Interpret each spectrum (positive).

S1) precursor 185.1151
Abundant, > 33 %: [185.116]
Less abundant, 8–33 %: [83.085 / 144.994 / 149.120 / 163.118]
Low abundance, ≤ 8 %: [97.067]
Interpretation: Ion formula probably C10H17O3+. A better scan would help confirm this. Retention 299 s.

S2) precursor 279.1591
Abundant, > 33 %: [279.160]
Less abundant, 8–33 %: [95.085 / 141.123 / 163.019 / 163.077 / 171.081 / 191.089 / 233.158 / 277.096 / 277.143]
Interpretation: Ion formula probably C16H23O4+. Retention 301 s.

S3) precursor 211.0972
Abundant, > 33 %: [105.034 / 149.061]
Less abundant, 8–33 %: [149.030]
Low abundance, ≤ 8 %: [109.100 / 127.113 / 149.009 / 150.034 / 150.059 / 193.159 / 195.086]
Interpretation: Likely 2-(2-Hydroxyethoxy)ethyl benzoate, O=C(OCCOCCO)c1ccccc1 (C11H14O4, [M+H]+). Likely class: Benzene and substituted derivatives. A better scan would help confirm this. Estimated probability 0.71. Retention 302 s.
Annotated peaks: m/z 149.061 C9H9O2+ (piece *CCOC(=O)c1ccccc1); m/z 127.113 C8H15O+ (C3O3 lost); m/z 109.100 C8H13+ (C3H2O4 lost); m/z 105.034 C7H5O+ benzoyl
Candidates for C11H14O4 [M+H]+, with the chance of each: 2-(2-Hydroxyethoxy)ethyl benzoate, O=C(OCCOCCO)c1ccccc1, p=71%; not listed, p=29%

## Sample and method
Sample origin: Homo sapiens
Instrument: maXis
Run details: clinical group: deceased; material: skin swab; method: reverse phase C18, positive ESI, maXis II; extract: 80% methanol; treatment: decomposition of donor body outdoors
Data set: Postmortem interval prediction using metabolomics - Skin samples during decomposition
